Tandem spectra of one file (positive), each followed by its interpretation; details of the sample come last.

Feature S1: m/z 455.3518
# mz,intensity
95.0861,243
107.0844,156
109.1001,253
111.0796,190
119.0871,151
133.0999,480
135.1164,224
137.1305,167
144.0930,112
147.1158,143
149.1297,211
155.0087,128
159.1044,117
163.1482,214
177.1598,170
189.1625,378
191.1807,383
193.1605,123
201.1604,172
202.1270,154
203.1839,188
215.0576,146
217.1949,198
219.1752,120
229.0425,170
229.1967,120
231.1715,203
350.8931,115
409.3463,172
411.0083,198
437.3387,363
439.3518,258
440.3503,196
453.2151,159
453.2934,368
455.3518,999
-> C30H47O3+; most likely C30H46O3 as [M+H]+. No structure assigned. It comes off at 6.7 min.

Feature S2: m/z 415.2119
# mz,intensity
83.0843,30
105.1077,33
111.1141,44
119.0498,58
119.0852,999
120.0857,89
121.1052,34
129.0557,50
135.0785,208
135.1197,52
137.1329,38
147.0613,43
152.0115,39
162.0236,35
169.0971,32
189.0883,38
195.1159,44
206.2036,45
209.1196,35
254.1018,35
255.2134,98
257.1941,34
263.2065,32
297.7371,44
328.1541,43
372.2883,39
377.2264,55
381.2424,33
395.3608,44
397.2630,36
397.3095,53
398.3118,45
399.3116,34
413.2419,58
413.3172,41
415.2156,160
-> Tentative composition C24H31O6+. It comes off at 6.7 min.
Peaks: 119.0498 = C8H7O+; 119.0852 = C9H11+; 195.1159 = C15H15+; 415.2156 = C24H31O6+ precursor

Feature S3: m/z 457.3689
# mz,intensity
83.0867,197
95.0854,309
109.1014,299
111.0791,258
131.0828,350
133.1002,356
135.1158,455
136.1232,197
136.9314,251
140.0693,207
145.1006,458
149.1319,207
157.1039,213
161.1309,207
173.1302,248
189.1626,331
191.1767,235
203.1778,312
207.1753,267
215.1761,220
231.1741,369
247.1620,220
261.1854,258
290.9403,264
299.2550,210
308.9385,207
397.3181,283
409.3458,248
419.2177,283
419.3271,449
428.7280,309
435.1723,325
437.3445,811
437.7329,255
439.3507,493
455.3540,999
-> By mass alone: 149.1319 C11H17+, 145.1006 C11H13+, 109.1014 C8H13+, 95.0854 C7H11+. Formula: undetermined. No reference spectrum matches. It comes off at 6.7 min.

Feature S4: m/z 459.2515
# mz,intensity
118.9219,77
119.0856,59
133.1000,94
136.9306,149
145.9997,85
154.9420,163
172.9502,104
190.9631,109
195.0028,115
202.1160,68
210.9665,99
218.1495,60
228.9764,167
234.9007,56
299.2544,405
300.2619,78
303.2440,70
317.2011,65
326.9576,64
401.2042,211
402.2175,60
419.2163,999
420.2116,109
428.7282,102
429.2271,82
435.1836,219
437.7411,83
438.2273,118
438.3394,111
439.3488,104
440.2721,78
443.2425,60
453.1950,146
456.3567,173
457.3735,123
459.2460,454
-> By mass alone: 119.0856 C9H11+. Formula: undetermined. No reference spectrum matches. It comes off at 6.7 min.

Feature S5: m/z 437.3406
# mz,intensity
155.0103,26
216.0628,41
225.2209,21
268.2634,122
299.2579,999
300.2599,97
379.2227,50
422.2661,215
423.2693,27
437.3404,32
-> Tentative composition C30H45O2+. This scan alone may not settle the call. Some main peaks are unassigned, so the spectrum may be mixed. It comes off at 6.8 min.

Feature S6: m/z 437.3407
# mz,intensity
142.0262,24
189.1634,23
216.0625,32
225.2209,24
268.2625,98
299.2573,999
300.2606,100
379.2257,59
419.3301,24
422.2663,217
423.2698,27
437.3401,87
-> Tentative composition C30H45O2+. This scan alone may not settle the call. Some main peaks are unassigned, so the spectrum may be mixed. It comes off at 6.8 min.

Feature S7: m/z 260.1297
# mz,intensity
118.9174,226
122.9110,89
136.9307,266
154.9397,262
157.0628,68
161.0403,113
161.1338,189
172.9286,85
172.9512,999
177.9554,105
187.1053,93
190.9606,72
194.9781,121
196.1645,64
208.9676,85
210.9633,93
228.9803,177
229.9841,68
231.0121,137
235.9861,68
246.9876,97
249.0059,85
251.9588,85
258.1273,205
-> Reads as inorganic or metal-containing ion. This scan alone may not settle the call. It comes off at 6.8 min.

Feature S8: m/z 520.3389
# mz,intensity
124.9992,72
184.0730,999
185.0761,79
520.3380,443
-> C26H51NO7P+; most likely C26H50NO7P as [M+H]+. No structure assigned. Class: Glycerophospholipids. It comes off at 6.8 min.
Peaks: 124.9992 = C2H6O4P+; 184.0730 = C5H15NO4P+; 520.3380 = C26H51NO7P+ precursor

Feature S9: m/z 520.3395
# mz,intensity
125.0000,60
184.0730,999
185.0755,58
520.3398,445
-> Likely the lipid LPC 18:2 (C26H50NO7P, [M+H]+). It comes off at 6.8 min.
Peaks: 125.0000 = C2H6O4P+; 184.0730 = C5H15NO4P+; 520.3398 = C26H51NO7P+ precursor

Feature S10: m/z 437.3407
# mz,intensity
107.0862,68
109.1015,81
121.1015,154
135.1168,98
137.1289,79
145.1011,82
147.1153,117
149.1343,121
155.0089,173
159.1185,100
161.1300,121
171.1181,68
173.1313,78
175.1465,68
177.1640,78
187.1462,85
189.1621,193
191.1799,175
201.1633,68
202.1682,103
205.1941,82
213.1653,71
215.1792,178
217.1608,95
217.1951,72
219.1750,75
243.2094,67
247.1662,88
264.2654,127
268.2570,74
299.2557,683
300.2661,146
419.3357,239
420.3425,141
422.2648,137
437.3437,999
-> By mass alone: 145.1011 C11H13+, 135.1168 C10H15+, 121.1015 C9H13+, 109.1015 C8H13+. Formula: undetermined. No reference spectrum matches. It comes off at 6.8 min.

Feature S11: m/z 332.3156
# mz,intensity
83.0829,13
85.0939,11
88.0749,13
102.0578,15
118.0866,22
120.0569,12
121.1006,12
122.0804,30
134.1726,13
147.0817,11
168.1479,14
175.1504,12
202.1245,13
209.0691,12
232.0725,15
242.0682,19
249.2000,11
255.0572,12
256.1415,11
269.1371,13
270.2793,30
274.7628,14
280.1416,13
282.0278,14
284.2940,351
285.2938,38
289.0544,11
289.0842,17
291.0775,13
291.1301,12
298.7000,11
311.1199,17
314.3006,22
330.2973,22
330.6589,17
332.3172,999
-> Ion formula C19H42NO3+; adduct and structure open. This scan alone may not settle the call. It comes off at 6.8 min.
Peaks: 118.0866 = C5H12NO2+; 122.0804 = C4H12NO3+; 270.2793 = C17H36NO+ (C2H6O2 lost); 284.2940 = C18H38NO+ (CH4O2 lost); 332.3172 = C19H42NO3+ precursor

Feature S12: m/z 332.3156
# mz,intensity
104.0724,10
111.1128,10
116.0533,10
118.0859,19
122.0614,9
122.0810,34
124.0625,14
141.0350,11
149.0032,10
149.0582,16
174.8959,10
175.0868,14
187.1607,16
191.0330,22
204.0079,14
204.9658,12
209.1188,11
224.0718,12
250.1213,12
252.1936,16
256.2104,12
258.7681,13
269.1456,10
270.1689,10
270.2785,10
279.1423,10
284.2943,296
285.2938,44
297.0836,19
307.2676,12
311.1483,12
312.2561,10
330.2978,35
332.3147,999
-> Tentative composition C19H42NO3+. It comes off at 6.8 min.
Peaks: 118.0859 = C5H12NO2+; 122.0810 = C4H12NO3+; 284.2943 = C18H38NO+ (CH4O2 lost); 332.3147 = C19H42NO3+ precursor

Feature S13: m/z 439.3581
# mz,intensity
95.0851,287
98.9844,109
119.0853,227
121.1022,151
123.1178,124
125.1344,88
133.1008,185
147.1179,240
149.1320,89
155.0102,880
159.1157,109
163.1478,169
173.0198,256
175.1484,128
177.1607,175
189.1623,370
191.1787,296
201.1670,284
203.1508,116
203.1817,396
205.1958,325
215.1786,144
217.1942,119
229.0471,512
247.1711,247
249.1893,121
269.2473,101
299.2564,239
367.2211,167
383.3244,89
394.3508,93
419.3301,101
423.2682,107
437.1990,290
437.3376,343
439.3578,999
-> Tentative composition C30H47O2+. This scan alone may not settle the call. It comes off at 6.8 min.

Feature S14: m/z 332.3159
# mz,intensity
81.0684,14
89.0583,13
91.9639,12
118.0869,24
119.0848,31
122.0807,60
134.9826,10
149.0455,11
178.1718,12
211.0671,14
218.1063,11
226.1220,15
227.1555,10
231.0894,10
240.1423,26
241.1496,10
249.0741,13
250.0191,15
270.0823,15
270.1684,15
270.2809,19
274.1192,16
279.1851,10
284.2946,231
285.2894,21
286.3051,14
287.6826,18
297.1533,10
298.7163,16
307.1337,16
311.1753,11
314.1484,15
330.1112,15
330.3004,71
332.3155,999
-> Tentative composition C19H42NO3+. It comes off at 6.9 min.
Peaks: 118.0869 = C5H12NO2+; 119.0848 = C9H11+; 122.0807 = C4H12NO3+; 284.2946 = C18H38NO+ (CH4O2 lost); 332.3155 = C19H42NO3+ precursor

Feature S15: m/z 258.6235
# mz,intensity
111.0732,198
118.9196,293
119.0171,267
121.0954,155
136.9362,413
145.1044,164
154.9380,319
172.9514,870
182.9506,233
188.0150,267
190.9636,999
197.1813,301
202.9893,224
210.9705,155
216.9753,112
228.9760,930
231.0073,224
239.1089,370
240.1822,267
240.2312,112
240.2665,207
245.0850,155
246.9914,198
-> Reads as inorganic or metal-containing ion. This scan alone may not settle the call. It comes off at 6.9 min.

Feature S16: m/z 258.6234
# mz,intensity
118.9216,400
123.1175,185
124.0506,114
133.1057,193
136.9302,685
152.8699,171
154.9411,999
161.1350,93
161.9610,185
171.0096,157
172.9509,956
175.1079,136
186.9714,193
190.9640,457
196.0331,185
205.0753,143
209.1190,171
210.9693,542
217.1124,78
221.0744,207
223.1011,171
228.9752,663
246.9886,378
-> Reads as inorganic or metal-containing ion. This scan alone may not settle the call. It comes off at 6.9 min.

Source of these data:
Source: Mus musculus
Mass spectrometer: maXis
Study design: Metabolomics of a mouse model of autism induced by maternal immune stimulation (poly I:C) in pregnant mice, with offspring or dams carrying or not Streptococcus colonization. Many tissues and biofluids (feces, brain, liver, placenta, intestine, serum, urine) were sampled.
Sample metadata: treatment: poly I:C, Streptococcus; material: feces
Project: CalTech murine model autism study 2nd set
